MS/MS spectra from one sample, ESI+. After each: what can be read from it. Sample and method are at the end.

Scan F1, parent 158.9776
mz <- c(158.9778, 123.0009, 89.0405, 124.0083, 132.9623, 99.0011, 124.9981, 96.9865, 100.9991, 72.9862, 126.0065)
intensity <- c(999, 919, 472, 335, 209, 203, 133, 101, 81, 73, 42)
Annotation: Tentative composition C7H5Cl2+. (p = 0.52). RT 280 s.
Ranked candidates for C7H6Cl2O [M+H-H2O]+: 2,4-Dichlorobenzyl alcohol, OCc1ccc(Cl)cc1Cl: 22% | (2,6-dichlorophenyl)methanol, OCc1c(Cl)cccc1Cl: 4% | not listed: 74%

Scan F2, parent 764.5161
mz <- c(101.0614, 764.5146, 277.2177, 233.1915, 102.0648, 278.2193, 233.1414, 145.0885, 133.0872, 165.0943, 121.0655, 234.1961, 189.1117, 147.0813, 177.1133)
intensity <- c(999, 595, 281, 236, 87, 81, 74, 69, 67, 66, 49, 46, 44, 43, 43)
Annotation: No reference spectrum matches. Formula: undetermined. Low-mass fragments fit 133.0872 C6H13O3+, 101.0614 C5H9O2+. RT 440 s.

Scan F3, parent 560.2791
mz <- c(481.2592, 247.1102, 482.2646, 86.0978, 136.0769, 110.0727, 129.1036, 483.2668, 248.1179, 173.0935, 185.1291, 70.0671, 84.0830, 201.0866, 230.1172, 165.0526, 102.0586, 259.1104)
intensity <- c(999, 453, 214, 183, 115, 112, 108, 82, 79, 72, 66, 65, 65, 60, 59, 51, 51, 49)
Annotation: Ion C24H42N5O8S+, likely [M+H]+ of C24H41N5O8S; structure open. This scan alone may not settle the call. (p = 0.73). RT 187 s.
Ranked candidates for C24H41N5O8S [M+H]+: CCC(C)C(NC(=O)C(C)NC(=O)C(N)CCC(=O)O)C(=O)N1CCCC1C(=O)NC(CCSC)C(=O)O: 13% | CSCCC(NC(=O)C1CCCN1C(=O)C(CC(C)C)NC(=O)C(CCC(=O)O)NC(=O)C(C)N)C(=O)O (in silico): 3% | not listed: 84%

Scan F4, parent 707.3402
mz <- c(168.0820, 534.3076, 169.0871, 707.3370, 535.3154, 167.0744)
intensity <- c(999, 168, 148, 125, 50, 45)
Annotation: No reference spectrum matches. Formula candidates: C35H51N2O13+ (97% of fragment height). RT 295 s.

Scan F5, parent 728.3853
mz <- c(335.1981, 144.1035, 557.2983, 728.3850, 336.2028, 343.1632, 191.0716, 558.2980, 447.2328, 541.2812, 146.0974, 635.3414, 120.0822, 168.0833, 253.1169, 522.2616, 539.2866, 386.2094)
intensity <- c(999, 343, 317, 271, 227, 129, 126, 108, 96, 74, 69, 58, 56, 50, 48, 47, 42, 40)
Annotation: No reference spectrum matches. Formula: undetermined. Low-mass fragments fit 146.0974 C10H12N+, 144.1035 C7H14NO2+, 120.0822 C8H10N+. RT 315 s.

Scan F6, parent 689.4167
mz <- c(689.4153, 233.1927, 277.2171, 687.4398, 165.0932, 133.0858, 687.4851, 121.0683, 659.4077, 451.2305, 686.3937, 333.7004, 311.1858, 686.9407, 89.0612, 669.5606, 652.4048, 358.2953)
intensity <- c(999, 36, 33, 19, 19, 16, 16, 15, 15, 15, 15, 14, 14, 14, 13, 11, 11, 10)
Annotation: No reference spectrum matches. Formula: undetermined. Losses from the precursor: CH2O to 659.4077. Low-mass fragments fit 165.0932 C10H13O2+, 89.0612 C4H9O2+. Commonly read as 89.0612 (polyethylene glycol unit), though other structures fit. RT 529 s.

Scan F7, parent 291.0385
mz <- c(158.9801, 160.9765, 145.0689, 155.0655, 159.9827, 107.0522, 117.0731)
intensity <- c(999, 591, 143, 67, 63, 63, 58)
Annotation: Reads as calcium adduct ion (CaC7H13N3O7+). (p = 0.51). RT 255 s.

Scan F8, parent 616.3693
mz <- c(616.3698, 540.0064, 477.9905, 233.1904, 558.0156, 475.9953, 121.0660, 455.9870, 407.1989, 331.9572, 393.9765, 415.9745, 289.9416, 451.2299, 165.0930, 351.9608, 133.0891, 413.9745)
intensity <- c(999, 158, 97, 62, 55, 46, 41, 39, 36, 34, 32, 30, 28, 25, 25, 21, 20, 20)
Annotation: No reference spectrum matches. Formula: undetermined. Low-mass fragments fit 165.0930 C10H13O2+, 121.0660 C8H9O+. RT 540 s.

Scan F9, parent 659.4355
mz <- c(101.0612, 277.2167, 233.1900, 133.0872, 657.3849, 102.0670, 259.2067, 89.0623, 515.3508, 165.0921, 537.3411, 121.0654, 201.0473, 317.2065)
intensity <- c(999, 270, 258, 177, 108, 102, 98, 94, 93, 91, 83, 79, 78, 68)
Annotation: Tentative composition C35H63O11+. This ion alone may not settle the call. (p = 0.68). RT 445 s.

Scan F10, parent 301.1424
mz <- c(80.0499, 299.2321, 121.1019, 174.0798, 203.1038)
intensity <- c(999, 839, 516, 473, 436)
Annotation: Tentative composition C18H21O4+. Possibly formed in the source. Some main peaks are unassigned, so the spectrum may be mixed. RT 412 s.

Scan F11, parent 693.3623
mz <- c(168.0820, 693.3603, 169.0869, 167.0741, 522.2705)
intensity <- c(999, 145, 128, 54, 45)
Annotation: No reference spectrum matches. Formula candidates: C35H53N2O12+ (92% of fragment height). RT 301 s.

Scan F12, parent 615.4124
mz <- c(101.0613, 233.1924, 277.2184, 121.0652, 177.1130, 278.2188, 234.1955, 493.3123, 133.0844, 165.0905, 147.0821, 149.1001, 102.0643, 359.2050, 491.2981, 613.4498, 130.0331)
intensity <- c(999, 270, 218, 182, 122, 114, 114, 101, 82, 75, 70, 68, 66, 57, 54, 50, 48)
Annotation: Ion C33H59O10+, likely [M+H]+ of C33H58O10; structure open. (p = 0.85). RT 447 s.

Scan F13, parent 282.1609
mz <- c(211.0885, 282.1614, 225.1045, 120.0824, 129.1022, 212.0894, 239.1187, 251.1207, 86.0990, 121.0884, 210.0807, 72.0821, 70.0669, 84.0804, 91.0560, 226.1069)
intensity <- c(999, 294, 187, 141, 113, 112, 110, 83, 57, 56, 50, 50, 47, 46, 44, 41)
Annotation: Tentatively 8-Hydroxy Mirtazapine, CN1CCN2c3ncc(O)cc3Cc3ccccc3C2C1 (C17H19N3O, [M+H]+). (p = 0.69). RT 165 s.
Ranked candidates for C17H19N3O [M+H]+: 8-Hydroxy Mirtazapine, CN1CCN2c3ncc(O)cc3Cc3ccccc3C2C1: 69% | not listed: 31%

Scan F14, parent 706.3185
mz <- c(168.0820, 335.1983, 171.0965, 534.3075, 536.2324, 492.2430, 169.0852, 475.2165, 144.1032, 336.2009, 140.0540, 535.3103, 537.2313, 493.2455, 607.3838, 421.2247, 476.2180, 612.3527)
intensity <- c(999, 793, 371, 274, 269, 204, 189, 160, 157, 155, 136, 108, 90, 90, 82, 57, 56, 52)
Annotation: Ion C36H48N7O4S2+, likely [M+H]+ of C36H47N7O4S2; structure open. This scan alone may not settle the call. (p = 0.78). RT 308 s.
Ranked candidates for C36H47N7O4S2 [M+H]+: CC(C)c1nc(CN(C)C(=O)NC(CCN)C(=O)NC(CCC(Cc2ccccc2)NC(=O)OCc2cncs2)Cc2ccccc2)cs1: 36% | not listed: 64%

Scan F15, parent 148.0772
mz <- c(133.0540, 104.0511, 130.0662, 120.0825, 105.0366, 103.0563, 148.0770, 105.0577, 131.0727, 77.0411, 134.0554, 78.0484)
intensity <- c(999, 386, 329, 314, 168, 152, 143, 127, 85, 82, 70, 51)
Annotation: Tentatively 3-methyl-2-oxindole, CC1C(O)=Nc2ccccc21 (C9H9NO, [M+H]+). (p = 0.64). RT 203 s.
Ranked candidates for C9H9NO [M+H]+: 3-methyl-2-oxindole, CC1C(O)=Nc2ccccc21: 64% | 2-methyl-1H-indol-3-ol, Cc1[nH]c2ccccc2c1O: 6% | not listed: 30%

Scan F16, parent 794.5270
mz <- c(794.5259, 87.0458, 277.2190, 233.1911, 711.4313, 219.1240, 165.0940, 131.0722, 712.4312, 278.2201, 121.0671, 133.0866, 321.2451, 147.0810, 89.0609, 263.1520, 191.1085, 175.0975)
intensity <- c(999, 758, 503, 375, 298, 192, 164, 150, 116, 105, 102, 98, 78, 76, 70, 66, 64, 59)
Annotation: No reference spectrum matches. Formula: undetermined. Low-mass fragments fit 131.0722 C6H11O3+, 89.0609 C4H9O2+. RT 426 s.

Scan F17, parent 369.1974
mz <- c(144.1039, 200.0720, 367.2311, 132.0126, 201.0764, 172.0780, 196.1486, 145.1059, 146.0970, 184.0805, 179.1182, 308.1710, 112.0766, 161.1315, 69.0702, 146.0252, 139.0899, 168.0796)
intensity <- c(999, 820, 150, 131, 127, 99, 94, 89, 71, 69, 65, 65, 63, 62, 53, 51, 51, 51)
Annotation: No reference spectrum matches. Formula: undetermined. Low-mass fragments fit 146.0970 C10H12N+, 144.1039 C7H14NO2+, 112.0766 C6H10NO+, 69.0702 C5H9+. RT 294 s.

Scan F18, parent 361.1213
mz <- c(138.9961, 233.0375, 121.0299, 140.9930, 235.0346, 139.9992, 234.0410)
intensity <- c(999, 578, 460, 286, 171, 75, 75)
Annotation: [M+H]+ of C20H21ClO4, probably Fenofibrate, CC(C)OC(=O)C(C)(C)Oc1ccc(C(=O)c2ccc(Cl)cc2)cc1. (p = 0.86). RT 430 s.
Ranked candidates for C20H21ClO4 [M+H]+: Fenofibrate, CC(C)OC(=O)C(C)(C)Oc1ccc(C(=O)c2ccc(Cl)cc2)cc1: 86% | propyl 2-[4-(4-chlorobenzoyl)phenoxy]-2-methylpropanoate, CCCOC(=O)C(C)(C)Oc1ccc(C(=O)c2ccc(Cl)cc2)cc1: 6% | not listed: 8%

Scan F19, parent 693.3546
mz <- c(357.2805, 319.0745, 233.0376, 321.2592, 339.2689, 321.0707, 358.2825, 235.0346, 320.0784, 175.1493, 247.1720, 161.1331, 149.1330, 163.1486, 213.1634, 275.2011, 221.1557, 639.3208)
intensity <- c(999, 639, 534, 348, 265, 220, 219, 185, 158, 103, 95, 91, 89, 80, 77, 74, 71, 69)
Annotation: Main product ions: 357.2805 C24H37O2+, 319.0745 C17H16ClO4+, 233.0376 C13H10ClO2+, 175.1493 C13H19+. Ion C41H54ClO7+, likely [M+H]+ of C41H53ClO7; structure open. (p = 0.87). RT 508 s.
Ranked candidates for C41H53ClO7 [M+H]+: CC(CCC(=O)O)C1CCC2C3C(O)CC4CC(OC(=O)C(C)(C)Oc5ccc(C(=O)c6ccc(Cl)cc6)cc5)CCC4(C)C3CCC12C (in silico): 19% | not listed: 81%

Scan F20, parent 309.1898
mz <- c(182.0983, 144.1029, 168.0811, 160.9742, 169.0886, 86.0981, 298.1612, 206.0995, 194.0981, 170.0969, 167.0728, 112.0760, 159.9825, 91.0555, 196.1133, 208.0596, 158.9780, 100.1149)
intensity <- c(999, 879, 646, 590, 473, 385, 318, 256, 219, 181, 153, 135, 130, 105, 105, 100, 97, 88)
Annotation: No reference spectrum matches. Formula: undetermined. Low-mass fragments fit 91.0555 C7H7+. RT 289 s.

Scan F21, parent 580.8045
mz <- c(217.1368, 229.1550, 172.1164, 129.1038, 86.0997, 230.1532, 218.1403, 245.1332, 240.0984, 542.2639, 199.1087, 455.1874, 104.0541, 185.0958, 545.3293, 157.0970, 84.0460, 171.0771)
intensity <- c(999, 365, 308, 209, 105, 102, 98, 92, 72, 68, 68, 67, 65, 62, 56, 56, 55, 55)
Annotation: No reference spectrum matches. Formula: undetermined. Low-mass fragments fit 171.0771 C7H11N2O3+, 129.1038 C6H13N2O+. RT 175 s.

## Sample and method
Species: Homo sapiens
Acquired on: maXis
Study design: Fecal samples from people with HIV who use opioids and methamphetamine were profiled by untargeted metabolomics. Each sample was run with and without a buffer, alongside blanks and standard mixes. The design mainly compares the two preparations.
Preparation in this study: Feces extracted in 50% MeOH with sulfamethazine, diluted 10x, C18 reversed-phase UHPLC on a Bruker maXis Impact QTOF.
Run details: treatment: with buffer; extract: 50% methanol; material: feces; method: C18 RP-UHPLC, Bruker maXis Impact; clinical group: HIV infection with opioid and methamphetamine addiction
Study: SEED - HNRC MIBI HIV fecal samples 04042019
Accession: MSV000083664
